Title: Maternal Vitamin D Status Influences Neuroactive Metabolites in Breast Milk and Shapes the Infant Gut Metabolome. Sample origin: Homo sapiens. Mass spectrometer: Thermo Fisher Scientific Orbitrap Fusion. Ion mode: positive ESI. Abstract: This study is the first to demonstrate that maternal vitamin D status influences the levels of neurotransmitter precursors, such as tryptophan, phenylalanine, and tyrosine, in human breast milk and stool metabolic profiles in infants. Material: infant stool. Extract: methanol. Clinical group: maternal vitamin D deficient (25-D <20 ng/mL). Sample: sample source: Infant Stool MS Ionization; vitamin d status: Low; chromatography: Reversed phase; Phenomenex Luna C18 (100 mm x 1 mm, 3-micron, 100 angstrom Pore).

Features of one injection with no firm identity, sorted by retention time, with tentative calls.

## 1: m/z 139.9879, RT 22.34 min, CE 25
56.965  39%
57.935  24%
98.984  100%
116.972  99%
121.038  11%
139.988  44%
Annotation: Likely inorganic or metal-containing ion. (p = 0.80)

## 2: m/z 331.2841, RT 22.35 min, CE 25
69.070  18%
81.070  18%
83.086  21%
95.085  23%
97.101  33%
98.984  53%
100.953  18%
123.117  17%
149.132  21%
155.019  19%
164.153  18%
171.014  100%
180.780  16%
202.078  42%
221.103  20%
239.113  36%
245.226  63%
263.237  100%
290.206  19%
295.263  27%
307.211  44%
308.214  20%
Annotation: Precursor loses 2 H2O to 295.263. Peaks explained: 295.263 C19H35O2+, 263.237 C18H31O+, 245.226 C18H29+, 149.132 C11H17+, 97.101 C7H13+, 95.085 C7H11+. Composition C19H39O4+; not identified further. Some main peaks are unassigned, so the spectrum may be mixed.

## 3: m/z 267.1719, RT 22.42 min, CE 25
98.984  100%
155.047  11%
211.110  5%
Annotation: [M+H]+ of C12H27O4P; best candidate, uncertain: Tributyl phosphate, CCCCOP(=O)(OCCCC)OCCCC. Class: Organic phosphoric acids and derivatives. (p = 0.61).
Candidates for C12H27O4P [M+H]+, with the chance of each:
  Tributyl phosphate, CCCCOP(=O)(OCCCC)OCCCC, p=0.61
  none of these, p=0.39

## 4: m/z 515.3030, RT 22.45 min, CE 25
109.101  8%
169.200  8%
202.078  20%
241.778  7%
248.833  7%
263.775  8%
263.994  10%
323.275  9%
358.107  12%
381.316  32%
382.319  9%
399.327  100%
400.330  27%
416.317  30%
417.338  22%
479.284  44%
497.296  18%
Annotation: C27H47O7S+; most likely C27H46O7S as [M+H]+. No structure assigned.

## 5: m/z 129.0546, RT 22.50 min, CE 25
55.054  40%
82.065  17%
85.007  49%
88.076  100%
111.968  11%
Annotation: Precursor loses C2H2O3 to 55.054. Composition C6H9O3+; not identified further. This scan alone may not settle the call. Some main peaks are unassigned, so the spectrum may be mixed.

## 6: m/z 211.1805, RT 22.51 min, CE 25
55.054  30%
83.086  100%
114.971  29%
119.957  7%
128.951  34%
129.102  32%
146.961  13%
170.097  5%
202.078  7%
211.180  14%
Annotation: Fragment formulas: 129.102 C6H13N2O+, 83.086 C6H11+, 55.054 C4H7+. C12H23N2O+; most likely C12H22N2O as [M+H]+. No structure assigned. (p = 0.87).
Candidates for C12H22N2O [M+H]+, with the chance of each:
  N,N-dicyclohexylnitrous amide, O=NN(C1CCCCC1)C1CCCCC1, p=0.52
  none of these, p=0.48

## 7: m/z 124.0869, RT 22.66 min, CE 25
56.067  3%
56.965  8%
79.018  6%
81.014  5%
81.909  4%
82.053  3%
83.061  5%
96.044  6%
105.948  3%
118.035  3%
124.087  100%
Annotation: Best ion formula, uncertain: C6H10N3+. This scan alone may not settle the call.

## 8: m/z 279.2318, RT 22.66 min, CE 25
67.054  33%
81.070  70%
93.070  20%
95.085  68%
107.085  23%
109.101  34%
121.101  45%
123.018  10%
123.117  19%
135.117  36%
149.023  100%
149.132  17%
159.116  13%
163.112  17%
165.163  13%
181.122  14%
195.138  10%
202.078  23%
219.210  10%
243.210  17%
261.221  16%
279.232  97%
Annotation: Precursor loses H2O to 261.221, 2 H2O to 243.210, C2H4O2 to 219.210. Composition C18H31O2+; not identified further. Class: Fatty Acyls. This scan alone may not settle the call. (p = 0.98)

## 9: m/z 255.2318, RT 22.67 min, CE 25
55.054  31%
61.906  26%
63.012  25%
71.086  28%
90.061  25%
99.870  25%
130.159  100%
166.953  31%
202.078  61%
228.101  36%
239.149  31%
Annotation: Fragments with one fitting formula: 71.086 C5H11+, 55.054 C4H7+.

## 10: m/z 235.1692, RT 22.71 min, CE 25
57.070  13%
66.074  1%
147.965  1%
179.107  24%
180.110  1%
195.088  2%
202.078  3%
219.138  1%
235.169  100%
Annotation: Precursor loses C4H8 to 179.107. Fragment formulas: 219.138 C14H19O2+, 179.107 C11H15O2+, 57.070 C4H9+. [M+H]+ of C15H22O2; best candidate, uncertain: 3,5-Ditert-butyl-4-hydroxybenzaldehyde, CC(C)(C)c1cc(C=O)cc(C(C)(C)C)c1O. (p = 0.68).
Candidates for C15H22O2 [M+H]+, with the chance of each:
  3,5-Ditert-butyl-4-hydroxybenzaldehyde, CC(C)(C)c1cc(C=O)cc(C(C)(C)C)c1O, p=0.68
  3,5-Di-tert-butylsalicylaldehyde, CC(C)(C)c1cc(C=O)c(O)c(C(C)(C)C)c1, p=0.19
  3,5-Di-tert-butylbenzoic acid, CC(C)(C)c1cc(C(=O)O)cc(C(C)(C)C)c1, p=0.03
  none of these, p=0.10

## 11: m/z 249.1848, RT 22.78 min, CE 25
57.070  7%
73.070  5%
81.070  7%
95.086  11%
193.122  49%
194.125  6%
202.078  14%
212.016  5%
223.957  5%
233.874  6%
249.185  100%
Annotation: Precursor loses C4H8 to 193.122. Peaks explained: 193.122 C12H17O2+, 95.086 C7H11+, 81.070 C6H9+. [M+H]+ of C16H24O2; best candidate, uncertain: 3',5'-Bis(tert-butyl)-4'-hydroxyacetophenone, CC(=O)c1cc(C(C)(C)C)c(O)c(C(C)(C)C)c1. (p = 0.51).
Candidates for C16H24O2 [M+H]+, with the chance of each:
  3',5'-Bis(tert-butyl)-4'-hydroxyacetophenone, CC(=O)c1cc(C(C)(C)C)c(O)c(C(C)(C)C)c1, p=0.51
  5,7-ditert-butyl-2,3-dihydro-1,4-benzodioxine, CC(C)(C)c1cc2c(c(C(C)(C)C)c1)OCCO2, p=0.03
  none of these, p=0.46

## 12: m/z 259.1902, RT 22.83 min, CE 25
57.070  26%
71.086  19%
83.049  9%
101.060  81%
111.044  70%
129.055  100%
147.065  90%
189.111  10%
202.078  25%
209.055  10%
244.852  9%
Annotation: Likely Mono(2-ethylhexyl) adipate, CCCCC(CC)COC(=O)CCCCC(=O)O or a close isomer (C14H26O4, [M+H]+). Class: Fatty Acyls. (p = 0.82).
Candidates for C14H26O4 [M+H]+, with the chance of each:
  Mono(2-ethylhexyl) adipate, CCCCC(CC)COC(=O)CCCCC(=O)O, p=0.20
  Diisobutyl adipate, CC(C)COC(=O)CCCCC(=O)OCC(C)C, p=0.04
  none of these, p=0.76

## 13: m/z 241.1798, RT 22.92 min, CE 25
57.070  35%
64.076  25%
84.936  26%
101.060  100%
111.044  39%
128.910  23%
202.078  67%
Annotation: Best ion formula, uncertain: C14H25O3+. (p = 0.76).
Candidates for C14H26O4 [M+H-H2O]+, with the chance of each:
  dibutyladipate, CCCCOC(=O)CCCCC(=O)OCCCC, p=0.24
  none of these, p=0.76

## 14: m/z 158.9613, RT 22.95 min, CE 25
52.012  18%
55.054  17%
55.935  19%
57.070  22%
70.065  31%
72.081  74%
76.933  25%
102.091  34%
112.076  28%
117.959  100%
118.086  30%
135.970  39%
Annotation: Likely inorganic or metal-containing ion. This scan alone may not settle the call. (p = 0.78)

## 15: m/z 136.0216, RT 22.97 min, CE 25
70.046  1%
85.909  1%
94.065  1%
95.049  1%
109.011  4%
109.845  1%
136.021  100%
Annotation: Precursor loses HCN to 109.011. Composition C7H6NS+; not identified further.

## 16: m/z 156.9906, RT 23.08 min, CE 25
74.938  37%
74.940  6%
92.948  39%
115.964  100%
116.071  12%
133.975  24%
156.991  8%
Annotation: Likely inorganic or metal-containing ion. (p = 0.80)

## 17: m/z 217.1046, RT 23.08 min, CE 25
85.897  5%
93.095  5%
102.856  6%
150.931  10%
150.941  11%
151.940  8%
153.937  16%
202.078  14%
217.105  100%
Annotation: Likely inorganic or metal-containing ion. This scan alone may not settle the call. (p = 0.78)

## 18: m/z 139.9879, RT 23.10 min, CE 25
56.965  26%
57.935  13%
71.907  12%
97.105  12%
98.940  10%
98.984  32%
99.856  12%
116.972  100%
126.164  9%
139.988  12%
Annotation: Likely inorganic or metal-containing ion. (p = 0.80)

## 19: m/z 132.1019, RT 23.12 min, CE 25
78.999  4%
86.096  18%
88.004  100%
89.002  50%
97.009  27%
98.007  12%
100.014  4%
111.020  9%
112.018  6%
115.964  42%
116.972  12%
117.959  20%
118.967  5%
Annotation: Precursor loses CH2O2 to 86.096. C6H14NO2+; most likely C6H13NO2 as [M+H]+. No structure assigned. Some main peaks are unassigned, so the spectrum may be mixed.

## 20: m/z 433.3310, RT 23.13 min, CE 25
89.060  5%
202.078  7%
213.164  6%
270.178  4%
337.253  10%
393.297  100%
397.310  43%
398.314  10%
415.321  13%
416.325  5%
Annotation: Precursor loses H2O to 415.321, 2 H2O to 397.310. Best ion formula, uncertain: C27H45O4+.

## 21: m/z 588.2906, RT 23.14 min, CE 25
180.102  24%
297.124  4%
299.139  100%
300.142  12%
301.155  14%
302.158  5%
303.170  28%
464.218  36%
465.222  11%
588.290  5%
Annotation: C33H39N4O6+; most likely C33H38N4O6 as [M+H]+. No structure assigned. The selected precursor is its M+1 isotope peak. (p = 0.82)

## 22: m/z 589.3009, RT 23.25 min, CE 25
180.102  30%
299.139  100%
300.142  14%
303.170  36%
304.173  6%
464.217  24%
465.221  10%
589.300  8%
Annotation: Assigned ions: 464.217 C26H30N3O5+, 303.170 C17H23N2O3+, 299.139 C17H19N2O3+, 180.102 C10H14NO2+. Tentatively C=CC1=C(C)C(Cc2[nH]c(Cc3[nH]c(C=C4NC(=O)C(C)=C4CC)c(C)c3CCC(=O)O)c(CCC(=O)O)c2C)NC1=O or a related isomer (C33H40N4O6, [M+H]+). (p = 0.51)
